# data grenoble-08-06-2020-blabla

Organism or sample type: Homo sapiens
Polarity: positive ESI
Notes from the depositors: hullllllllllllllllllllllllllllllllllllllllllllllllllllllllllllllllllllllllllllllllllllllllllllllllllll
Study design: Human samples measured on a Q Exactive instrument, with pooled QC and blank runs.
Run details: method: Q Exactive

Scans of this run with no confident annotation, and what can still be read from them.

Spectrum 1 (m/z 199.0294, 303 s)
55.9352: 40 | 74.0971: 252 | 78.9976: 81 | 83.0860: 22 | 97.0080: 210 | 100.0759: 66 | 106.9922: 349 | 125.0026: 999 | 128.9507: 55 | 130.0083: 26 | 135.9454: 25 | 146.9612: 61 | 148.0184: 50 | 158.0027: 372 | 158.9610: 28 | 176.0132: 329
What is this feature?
Not annotated.

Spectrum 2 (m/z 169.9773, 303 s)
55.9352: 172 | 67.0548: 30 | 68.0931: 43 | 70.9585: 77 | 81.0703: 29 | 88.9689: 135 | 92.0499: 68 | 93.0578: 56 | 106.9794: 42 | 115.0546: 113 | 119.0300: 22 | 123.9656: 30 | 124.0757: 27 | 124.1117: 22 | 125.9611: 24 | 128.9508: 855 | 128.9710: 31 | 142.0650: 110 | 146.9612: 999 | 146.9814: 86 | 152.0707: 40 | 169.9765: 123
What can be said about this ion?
Likely inorganic or metal-containing ion. (p = 0.80)

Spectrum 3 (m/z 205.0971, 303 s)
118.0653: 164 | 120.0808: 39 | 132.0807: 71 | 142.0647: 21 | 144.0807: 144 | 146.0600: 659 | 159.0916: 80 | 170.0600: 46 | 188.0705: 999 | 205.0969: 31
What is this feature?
[M+H]+ of C11H12N2O2, probably Tryptophan, NC(Cc1c[nH]c2ccccc12)C(=O)O. Class: Indoles and derivatives. (p = 0.84).
Peak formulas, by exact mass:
- 118.0653 C8H8N+ (piece *c1c[nH]c2ccccc12)
- 132.0807 C9H10N+ (piece *Cc1c[nH]c2ccccc12)
- 144.0807 C10H10N+ (CH3NO2 lost)
- 146.0600 C9H8NO+ (C2H5NO lost)
- 159.0916 C10H11N2+ tryptophan immonium
- 170.0600 C11H8NO+ (H2O + NH3 lost)
- 188.0705 C11H10NO2+ (NH3 lost)
- 205.0969 precursor
Chance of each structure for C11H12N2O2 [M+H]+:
- 84% Tryptophan, NC(Cc1c[nH]c2ccccc12)C(=O)O
- 16% something else

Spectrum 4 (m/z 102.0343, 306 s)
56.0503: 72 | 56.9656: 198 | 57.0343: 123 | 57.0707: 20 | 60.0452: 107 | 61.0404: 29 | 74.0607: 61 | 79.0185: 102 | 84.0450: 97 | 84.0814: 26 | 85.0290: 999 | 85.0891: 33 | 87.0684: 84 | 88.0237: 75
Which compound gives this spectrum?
Unassigned.

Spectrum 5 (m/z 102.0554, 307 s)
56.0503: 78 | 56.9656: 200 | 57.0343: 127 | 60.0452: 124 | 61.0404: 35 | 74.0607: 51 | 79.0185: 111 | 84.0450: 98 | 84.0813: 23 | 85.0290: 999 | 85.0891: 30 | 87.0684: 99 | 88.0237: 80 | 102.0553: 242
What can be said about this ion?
C4H8NO2+; most likely C4H7NO2 as [M+H]+. No structure assigned. (p = 0.75).
Peak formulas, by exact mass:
- 56.0503 C3H6N+ (CH2O2 lost)
- 57.0343 C3H5O+ (CH3NO lost)
- 60.0452 C2H6NO+ (C2H2O lost)
- 74.0607 C3H8NO+ (CO lost)
- 84.0450 C4H6NO+ (H2O lost)
- 85.0290 C4H5O2+ (NH3 lost)
- 102.0553 precursor
Chance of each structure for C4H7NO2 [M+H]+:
- 27% Acetoacetamide, CC(=O)CC(N)=O
- 73% something else

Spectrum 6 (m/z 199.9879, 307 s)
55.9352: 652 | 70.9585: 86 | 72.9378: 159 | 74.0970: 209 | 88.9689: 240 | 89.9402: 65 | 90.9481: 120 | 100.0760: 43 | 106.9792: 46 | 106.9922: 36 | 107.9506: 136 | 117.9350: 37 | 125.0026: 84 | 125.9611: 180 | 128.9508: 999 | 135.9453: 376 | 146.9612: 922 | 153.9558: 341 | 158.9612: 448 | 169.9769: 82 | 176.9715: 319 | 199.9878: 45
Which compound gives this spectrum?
Likely inorganic or metal-containing ion. (p = 0.80)

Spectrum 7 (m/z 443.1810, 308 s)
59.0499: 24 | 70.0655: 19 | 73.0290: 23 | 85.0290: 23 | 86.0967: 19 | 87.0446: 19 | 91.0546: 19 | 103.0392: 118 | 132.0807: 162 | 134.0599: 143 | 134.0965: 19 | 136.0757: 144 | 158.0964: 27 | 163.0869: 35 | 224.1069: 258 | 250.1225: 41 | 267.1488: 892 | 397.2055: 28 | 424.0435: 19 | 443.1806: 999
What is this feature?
C23H27N2O7+; most likely C23H26N2O7 as [M+H]+. No structure assigned.

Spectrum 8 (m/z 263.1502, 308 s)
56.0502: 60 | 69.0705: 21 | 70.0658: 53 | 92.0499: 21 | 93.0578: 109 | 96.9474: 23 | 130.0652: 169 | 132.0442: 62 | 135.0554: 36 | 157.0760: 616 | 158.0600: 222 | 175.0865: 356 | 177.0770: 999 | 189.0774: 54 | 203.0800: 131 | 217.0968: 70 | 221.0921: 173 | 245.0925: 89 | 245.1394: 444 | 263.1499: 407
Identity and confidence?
C13H19N4O2+; most likely C13H18N4O2 as [M+H]+. No structure assigned. A better scan would help confirm this. (p = 0.84).
Peak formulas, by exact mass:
- 56.0502 C3H6N+
- 70.0658 C4H8N+
- 93.0578 C6H7N+•
- 130.0652 C9H8N+
- 132.0442 C8H6NO+
- 157.0760 C10H9N2+
- 158.0600 C10H8NO+
- 175.0865 C10H11N2O+ (C3H8N2O lost)
- 177.0770 C8H9N4O+ (C5H10O lost)
- 189.0774 C9H9N4O+ (C4H10O lost)
- 263.1499 precursor

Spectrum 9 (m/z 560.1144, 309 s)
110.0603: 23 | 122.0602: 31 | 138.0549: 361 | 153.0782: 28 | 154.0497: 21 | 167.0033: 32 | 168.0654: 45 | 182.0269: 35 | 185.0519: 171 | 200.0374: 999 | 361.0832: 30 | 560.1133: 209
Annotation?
Tentative composition C22H24F2N3O10S+. (p = 0.75).
Peak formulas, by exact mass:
- 138.0549 C7H8NO2+
- 560.1133 precursor

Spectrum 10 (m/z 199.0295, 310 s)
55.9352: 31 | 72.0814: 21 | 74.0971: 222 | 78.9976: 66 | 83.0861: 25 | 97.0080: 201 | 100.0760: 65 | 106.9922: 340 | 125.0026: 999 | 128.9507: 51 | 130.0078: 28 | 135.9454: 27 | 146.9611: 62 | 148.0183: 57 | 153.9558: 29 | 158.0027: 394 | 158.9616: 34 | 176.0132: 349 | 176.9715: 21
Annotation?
No annotation.

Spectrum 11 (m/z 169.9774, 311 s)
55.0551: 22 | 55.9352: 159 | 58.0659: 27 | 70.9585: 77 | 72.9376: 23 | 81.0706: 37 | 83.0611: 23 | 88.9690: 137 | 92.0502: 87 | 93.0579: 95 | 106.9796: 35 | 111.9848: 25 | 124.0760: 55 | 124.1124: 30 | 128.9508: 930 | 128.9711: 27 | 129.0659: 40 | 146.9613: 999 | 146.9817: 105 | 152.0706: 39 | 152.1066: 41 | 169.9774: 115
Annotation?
Likely inorganic or metal-containing ion. (p = 0.80)

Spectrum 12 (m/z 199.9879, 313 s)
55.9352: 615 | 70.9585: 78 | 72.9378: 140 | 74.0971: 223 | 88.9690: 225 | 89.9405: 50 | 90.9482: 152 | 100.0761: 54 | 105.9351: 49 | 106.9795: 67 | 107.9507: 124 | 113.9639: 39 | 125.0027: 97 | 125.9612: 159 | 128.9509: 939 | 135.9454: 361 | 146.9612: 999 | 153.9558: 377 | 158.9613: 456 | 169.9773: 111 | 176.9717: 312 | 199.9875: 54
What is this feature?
Likely inorganic or metal-containing ion. (p = 0.80)

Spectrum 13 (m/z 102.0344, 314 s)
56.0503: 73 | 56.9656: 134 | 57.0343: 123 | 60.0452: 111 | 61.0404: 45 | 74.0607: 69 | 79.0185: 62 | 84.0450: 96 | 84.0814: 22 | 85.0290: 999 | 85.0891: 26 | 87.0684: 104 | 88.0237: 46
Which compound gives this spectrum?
Not annotated.

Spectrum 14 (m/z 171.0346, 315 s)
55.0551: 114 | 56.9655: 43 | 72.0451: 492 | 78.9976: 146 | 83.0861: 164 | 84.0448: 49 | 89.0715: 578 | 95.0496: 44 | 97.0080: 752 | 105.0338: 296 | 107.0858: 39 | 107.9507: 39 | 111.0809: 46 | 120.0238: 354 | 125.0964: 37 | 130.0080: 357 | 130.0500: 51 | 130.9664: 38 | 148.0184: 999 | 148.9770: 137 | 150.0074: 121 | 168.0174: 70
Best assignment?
Unknown.

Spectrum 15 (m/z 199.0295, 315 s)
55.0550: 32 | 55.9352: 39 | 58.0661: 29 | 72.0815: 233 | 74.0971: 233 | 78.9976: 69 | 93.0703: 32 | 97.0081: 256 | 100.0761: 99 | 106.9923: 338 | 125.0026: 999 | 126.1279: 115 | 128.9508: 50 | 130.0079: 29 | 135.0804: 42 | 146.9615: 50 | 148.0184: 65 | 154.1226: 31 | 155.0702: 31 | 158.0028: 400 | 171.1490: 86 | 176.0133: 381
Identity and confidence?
No confident match or formula.

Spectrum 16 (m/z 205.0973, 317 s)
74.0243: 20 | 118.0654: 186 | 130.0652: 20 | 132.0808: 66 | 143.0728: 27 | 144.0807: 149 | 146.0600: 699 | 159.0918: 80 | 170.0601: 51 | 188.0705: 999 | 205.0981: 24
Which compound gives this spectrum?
[M+H]+ of C11H12N2O2, probably Tryptophan, NC(Cc1c[nH]c2ccccc12)C(=O)O. Class: Indoles and derivatives. (p = 0.83).
Peak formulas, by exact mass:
- 118.0654 C8H8N+ (piece *c1c[nH]c2ccccc12)
- 132.0808 C9H10N+ (piece *Cc1c[nH]c2ccccc12)
- 144.0807 C10H10N+ (CH3NO2 lost)
- 146.0600 C9H8NO+ (C2H5NO lost)
- 159.0918 C10H11N2+ tryptophan immonium
- 170.0601 C11H8NO+ (H2O + NH3 lost)
- 188.0705 C11H10NO2+ (NH3 lost)
- 205.0981 precursor
Chance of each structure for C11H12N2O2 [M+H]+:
- 83% Tryptophan, NC(Cc1c[nH]c2ccccc12)C(=O)O
- 17% something else

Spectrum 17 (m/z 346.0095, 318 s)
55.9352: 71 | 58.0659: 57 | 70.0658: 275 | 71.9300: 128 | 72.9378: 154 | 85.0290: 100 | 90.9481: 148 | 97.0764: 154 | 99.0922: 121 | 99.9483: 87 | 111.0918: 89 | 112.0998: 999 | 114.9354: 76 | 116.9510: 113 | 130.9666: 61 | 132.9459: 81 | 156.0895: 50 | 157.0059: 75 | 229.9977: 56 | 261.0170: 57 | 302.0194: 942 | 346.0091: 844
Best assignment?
Likely iron adduct ion: FeC10H14N2O8+. (p = 0.67)

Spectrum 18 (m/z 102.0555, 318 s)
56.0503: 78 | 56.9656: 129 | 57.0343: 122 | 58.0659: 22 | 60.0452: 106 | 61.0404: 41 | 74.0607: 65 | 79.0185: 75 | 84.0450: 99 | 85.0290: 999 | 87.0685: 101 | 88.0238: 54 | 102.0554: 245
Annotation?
C4H8NO2+; most likely C4H7NO2 as [M+H]+. No structure assigned. (p = 0.75).
Peak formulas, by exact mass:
- 56.0503 C3H6N+ (CH2O2 lost)
- 57.0343 C3H5O+ (CH3NO lost)
- 60.0452 C2H6NO+ (C2H2O lost)
- 74.0607 C3H8NO+ (CO lost)
- 84.0450 C4H6NO+ (H2O lost)
- 85.0290 C4H5O2+ (NH3 lost)
- 102.0554 precursor
Chance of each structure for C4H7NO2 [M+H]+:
- 27% Acetoacetamide, CC(=O)CC(N)=O
- 73% something else

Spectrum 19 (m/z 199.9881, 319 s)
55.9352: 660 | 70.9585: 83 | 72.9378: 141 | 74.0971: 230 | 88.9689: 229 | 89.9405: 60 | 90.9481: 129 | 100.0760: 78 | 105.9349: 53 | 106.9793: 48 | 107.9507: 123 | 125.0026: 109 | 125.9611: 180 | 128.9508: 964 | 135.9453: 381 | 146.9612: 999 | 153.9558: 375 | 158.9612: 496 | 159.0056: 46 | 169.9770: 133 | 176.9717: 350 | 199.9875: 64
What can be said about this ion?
Likely inorganic or metal-containing ion. (p = 0.80)

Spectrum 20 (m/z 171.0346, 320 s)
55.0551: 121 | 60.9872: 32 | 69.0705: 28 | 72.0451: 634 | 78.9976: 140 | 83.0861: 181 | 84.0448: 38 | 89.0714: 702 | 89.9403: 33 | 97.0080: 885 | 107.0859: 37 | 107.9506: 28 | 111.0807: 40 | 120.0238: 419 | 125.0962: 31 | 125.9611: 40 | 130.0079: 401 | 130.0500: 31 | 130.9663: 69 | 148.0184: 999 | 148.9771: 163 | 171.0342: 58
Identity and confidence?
No confident match or formula.

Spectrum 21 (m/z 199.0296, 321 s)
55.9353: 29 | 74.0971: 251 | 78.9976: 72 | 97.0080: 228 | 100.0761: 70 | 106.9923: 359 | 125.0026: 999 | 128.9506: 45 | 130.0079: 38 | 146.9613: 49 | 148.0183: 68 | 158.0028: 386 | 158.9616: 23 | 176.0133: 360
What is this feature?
Unknown.

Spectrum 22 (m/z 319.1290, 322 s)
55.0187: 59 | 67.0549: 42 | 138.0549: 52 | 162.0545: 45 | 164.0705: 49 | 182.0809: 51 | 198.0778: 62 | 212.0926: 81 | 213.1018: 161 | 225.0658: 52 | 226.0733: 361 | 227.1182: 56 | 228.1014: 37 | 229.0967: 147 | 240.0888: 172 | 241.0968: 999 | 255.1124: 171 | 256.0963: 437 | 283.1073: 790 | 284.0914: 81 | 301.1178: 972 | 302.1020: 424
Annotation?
Tentative composition C16H19N2O5+. This ion alone may not settle the call.
